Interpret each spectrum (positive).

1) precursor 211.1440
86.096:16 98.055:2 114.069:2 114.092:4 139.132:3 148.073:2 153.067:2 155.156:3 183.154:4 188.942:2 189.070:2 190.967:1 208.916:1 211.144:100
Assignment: Ion C11H19N2O2+, likely [M+H]+ of C11H18N2O2; structure open. Retention 4.8 min.
Annotated peaks: 211.144: C11H19N2O2+ precursor; 155.156: C9H19N2+ loss of C2O2; 153.067: C7H9N2O2+ loss of C4H10; 114.092: C6H12NO+ loss of C5H7NO; 86.096: C5H12N+ loss of C6H7NO2
Possible structures for C11H18N2O2 [M+H]+ (probability): Cyclo(proline-leucine), CC(C)CC1NC(=O)C2CCCN2C1=O, p=25%; CCCCC1NC(=O)C2CCCN2C1=O, p=5%; other, p=70%

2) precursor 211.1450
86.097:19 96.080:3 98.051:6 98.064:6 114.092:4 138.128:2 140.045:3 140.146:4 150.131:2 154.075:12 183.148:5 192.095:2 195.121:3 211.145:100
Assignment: [M+H]+ of C11H18N2O2; a weak lead is Cyclo(proline-leucine), CC(C)CC1NC(=O)C2CCCN2C1=O or something close to it. Retention 4.8 min.

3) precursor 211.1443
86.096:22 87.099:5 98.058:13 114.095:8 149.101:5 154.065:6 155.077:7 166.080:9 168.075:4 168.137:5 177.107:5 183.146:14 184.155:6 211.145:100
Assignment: Ion formula probably C11H19N2O2+. Retention 5.0 min.

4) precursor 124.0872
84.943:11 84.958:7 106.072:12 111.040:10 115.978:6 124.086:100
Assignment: Ion formula probably C6H10N3+. This scan alone may not settle the call. Retention 5.1 min.

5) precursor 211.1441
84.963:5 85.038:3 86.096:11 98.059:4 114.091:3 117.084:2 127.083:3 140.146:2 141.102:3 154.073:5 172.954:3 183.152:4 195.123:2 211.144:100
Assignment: [M+H]+ of C11H18N2O2; a weak lead is Cyclo(proline-leucine), CC(C)CC1NC(=O)C2CCCN2C1=O or something close to it. Class: Carboxylic acids and derivatives. Retention 4.8 min.
Annotated peaks: 211.144: C11H19N2O2+ precursor; 141.102: C7H13N2O+ loss of C4H6O; 114.091: C6H12NO+ loss of C5H7NO; 98.059: C5H8NO+ loss of C6H11NO; 86.096: C5H12N+ loss of C6H7NO2; 85.038: C3H5N2O+ loss of C8H14O
Possible structures for C11H18N2O2 [M+H]+ (probability): Cyclo(proline-leucine), CC(C)CC1NC(=O)C2CCCN2C1=O, p=43%; CCCCC1NC(=O)C2CCCN2C1=O, p=8%; 3-butan-2-yl-1-prop-2-enylpiperazine-2,5-dione, C=CCN1CC(=O)NC(C(C)CC)C1=O, p=4%; other, p=45%

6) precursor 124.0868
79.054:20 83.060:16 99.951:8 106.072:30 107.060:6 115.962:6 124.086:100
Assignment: Ion formula probably C6H10N3+. Retention 5.2 min.

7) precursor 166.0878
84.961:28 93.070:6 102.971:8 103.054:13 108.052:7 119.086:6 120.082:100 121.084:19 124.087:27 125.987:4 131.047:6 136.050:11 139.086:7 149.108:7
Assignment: Composition C9H12NO2+; not identified further. This scan alone may not settle the call. Retention 5.4 min.
Annotated peaks: 120.082: C8H10N+ loss of CH2O2; 103.054: C8H7+ loss of CH5NO2; 93.070: C7H9+ loss of C2H3NO2
Possible structures (probability): Cinnamic acid, O=C(O)C=Cc1ccccc1 as [M+NH4]+, p=24%; Phenylalanine, NC(Cc1ccccc1)C(=O)O as [M+H]+, p=8%; other, p=68%

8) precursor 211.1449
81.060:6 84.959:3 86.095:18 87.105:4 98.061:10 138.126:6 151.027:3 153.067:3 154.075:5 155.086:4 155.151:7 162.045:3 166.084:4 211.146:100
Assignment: [M+H]+ of C11H18N2O2; a weak lead is Cyclo(proline-leucine), CC(C)CC1NC(=O)C2CCCN2C1=O or something close to it. Retention 4.9 min.

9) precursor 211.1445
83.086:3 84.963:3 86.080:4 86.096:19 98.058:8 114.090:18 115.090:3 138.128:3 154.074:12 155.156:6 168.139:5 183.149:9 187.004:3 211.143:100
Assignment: [M+H]+ of C11H18N2O2; a weak lead is Cyclo(proline-leucine), CC(C)CC1NC(=O)C2CCCN2C1=O or something close to it. Class: Carboxylic acids and derivatives. Retention 4.8 min.
Annotated peaks: 211.143: C11H19N2O2+ precursor; 183.149: C10H19N2O+ loss of CO; 168.139: C10H18NO+ loss of HNCO; 138.128: C9H16N+ loss of C2H3NO2; 114.090: C6H12NO+ loss of C5H7NO; 86.096: C5H12N+ loss of C6H7NO2; 83.086: C6H11+ loss of C5H8N2O2
Possible structures for C11H18N2O2 [M+H]+ (probability): Cyclo(proline-leucine), CC(C)CC1NC(=O)C2CCCN2C1=O, p=57%; CCCCC1NC(=O)C2CCCN2C1=O, p=4%; other, p=39%

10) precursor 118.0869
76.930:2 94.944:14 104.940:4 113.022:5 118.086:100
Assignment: Ion formula probably C5H12NO2+. Retention 6.5 min.

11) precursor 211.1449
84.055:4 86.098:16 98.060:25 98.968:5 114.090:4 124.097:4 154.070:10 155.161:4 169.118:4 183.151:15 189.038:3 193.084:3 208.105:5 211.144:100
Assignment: [M+H]+ of C11H18N2O2; a weak lead is Cyclo(proline-leucine), CC(C)CC1NC(=O)C2CCCN2C1=O or something close to it. Retention 5.0 min.

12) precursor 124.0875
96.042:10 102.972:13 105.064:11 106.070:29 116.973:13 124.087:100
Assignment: Composition C6H10N3+; not identified further. This scan alone may not settle the call. Retention 5.1 min.

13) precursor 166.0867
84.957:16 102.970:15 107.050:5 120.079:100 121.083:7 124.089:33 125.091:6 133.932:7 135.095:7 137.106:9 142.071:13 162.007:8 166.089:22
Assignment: Ion C9H12NO2+, likely [M+H]+ of C9H11NO2; structure open. This scan alone may not settle the call. Retention 4.9 min.
Annotated peaks: 120.079: C8H10N+ loss of CH2O2; 107.050: C7H7O+ loss of C2H5NO
Possible structures for C9H11NO2 [M+H]+ (probability): Phenylalanine, NC(Cc1ccccc1)C(=O)O, p=26%; other, p=74%

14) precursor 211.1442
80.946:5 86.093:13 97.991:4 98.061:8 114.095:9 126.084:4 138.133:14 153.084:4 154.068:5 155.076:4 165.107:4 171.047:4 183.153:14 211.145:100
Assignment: Composition C11H19N2O2+; not identified further. This scan alone may not settle the call. Retention 5.0 min.

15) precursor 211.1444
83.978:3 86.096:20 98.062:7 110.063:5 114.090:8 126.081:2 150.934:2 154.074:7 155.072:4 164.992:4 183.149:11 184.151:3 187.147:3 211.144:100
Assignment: [M+H]+ of C11H18N2O2; a weak lead is Cyclo(proline-leucine), CC(C)CC1NC(=O)C2CCCN2C1=O or something close to it. Class: Carboxylic acids and derivatives. Retention 4.9 min.
Annotated peaks: 211.144: C11H19N2O2+ precursor; 183.149: C10H19N2O+ loss of CO; 114.090: C6H12NO+ loss of C5H7NO; 86.096: C5H12N+ loss of C6H7NO2
Possible structures for C11H18N2O2 [M+H]+ (probability): Cyclo(proline-leucine), CC(C)CC1NC(=O)C2CCCN2C1=O, p=43%; CCCCC1NC(=O)C2CCCN2C1=O, p=6%; other, p=51%

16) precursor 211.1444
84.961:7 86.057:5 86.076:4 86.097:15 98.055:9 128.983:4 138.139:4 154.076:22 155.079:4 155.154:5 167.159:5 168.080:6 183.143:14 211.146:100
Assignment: Ion formula probably C11H19N2O2+. Retention 4.9 min.

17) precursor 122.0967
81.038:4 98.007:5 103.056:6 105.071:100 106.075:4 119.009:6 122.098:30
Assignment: Composition C8H12N+; not identified further. This scan alone may not settle the call. Retention 5.7 min.
Annotated peaks: 122.098: C8H12N+ precursor; 105.071: C8H9+ loss of NH3

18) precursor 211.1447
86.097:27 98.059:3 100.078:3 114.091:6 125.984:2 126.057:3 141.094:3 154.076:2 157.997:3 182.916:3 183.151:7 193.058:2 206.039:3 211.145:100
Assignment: Ion C11H19N2O2+, likely [M+H]+ of C11H18N2O2; structure open. Retention 5.3 min.
Annotated peaks: 211.145: C11H19N2O2+ precursor; 114.091: C6H12NO+ loss of C5H7NO; 98.059: C5H8NO+ loss of C6H11NO; 86.097: C5H12N+ loss of C6H7NO2
Possible structures for C11H18N2O2 [M+H]+ (probability): Cyclo(proline-leucine), CC(C)CC1NC(=O)C2CCCN2C1=O, p=17%; CCCCC1NC(=O)C2CCCN2C1=O, p=16%; other, p=67%

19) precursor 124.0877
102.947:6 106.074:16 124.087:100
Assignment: Composition C6H10N3+; not identified further. This scan alone may not settle the call. Retention 6.4 min.

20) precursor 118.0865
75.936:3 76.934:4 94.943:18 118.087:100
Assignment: Composition C5H12NO2+; not identified further. This scan alone may not settle the call. Retention 6.5 min.

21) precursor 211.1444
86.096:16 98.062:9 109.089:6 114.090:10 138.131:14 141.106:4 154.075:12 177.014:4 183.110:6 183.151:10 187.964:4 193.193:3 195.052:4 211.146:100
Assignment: [M+H]+ of C11H18N2O2; a weak lead is Cyclo(proline-leucine), CC(C)CC1NC(=O)C2CCCN2C1=O or something close to it. Retention 4.9 min.

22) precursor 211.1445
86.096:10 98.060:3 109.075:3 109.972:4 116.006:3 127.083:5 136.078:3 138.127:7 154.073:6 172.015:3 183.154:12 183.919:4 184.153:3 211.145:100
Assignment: Ion formula probably C11H19N2O2+. Retention 4.9 min.

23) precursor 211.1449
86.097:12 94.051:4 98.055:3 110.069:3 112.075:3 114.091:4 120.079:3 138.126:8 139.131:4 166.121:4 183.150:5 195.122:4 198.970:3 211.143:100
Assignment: [M+H]+ of C11H18N2O2; a weak lead is Cyclo(proline-leucine), CC(C)CC1NC(=O)C2CCCN2C1=O or something close to it. Class: Carboxylic acids and derivatives. Retention 5.2 min.
Annotated peaks: 211.143: C11H19N2O2+ precursor; 183.150: C10H19N2O+ loss of CO; 166.121: C10H16NO+ loss of CH3NO; 138.126: C9H16N+ loss of C2H3NO2; 120.079: C8H10N+ loss of C3H9NO2; 114.091: C6H12NO+ loss of C5H7NO; 112.075: C6H10NO+ loss of C5H9NO; 86.097: C5H12N+ loss of C6H7NO2
Possible structures for C11H18N2O2 [M+H]+ (probability): Cyclo(proline-leucine), CC(C)CC1NC(=O)C2CCCN2C1=O, p=57%; CCCCC1NC(=O)C2CCCN2C1=O, p=4%; other, p=39%

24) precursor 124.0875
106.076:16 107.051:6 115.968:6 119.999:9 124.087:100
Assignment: Composition C6H10N3+; not identified further. This scan alone may not settle the call. Retention 6.3 min.

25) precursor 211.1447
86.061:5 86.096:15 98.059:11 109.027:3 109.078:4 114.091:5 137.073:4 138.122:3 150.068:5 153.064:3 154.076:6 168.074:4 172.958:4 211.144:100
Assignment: Ion C11H19N2O2+, likely [M+H]+ of C11H18N2O2; structure open. Class: Carboxylic acids and derivatives. This scan alone may not settle the call. Retention 5.3 min.
Annotated peaks: 211.144: C11H19N2O2+ precursor; 114.091: C6H12NO+ loss of C5H7NO; 109.027: C6H5O2+ loss of C5H14N2; 98.059: C5H8NO+ loss of C6H11NO; 86.096: C5H12N+ loss of C6H7NO2; 86.061: C4H8NO+ loss of C7H11NO
Possible structures for C11H18N2O2 [M+H]+ (probability): Cyclo(proline-leucine), CC(C)CC1NC(=O)C2CCCN2C1=O, p=18%; CCCCC1NC(=O)C2CCCN2C1=O, p=5%; other, p=77%

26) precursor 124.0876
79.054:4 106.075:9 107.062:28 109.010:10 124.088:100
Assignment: Composition C6H10N3+; not identified further. This scan alone may not settle the call. Retention 6.3 min.

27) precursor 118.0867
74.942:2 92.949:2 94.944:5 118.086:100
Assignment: Ion formula probably C5H12NO2+. Retention 5.9 min.

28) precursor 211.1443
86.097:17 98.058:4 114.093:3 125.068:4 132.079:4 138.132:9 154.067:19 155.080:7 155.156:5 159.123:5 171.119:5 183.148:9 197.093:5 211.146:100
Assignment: Ion formula probably C11H19N2O2+. Retention 4.8 min.

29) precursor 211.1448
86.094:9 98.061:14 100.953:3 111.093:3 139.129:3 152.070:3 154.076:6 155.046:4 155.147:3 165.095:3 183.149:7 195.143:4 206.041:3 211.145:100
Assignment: Ion formula probably C11H19N2O2+. Retention 5.0 min.

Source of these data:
Species named by the depositors: Escherichia coli
Mass spectrometer: maXis 4G
Medium: tryptic soy broth
Material: culture supernatant
Extract: solid-phase extraction, methanol eluate
Title: AMG Bloom Attack
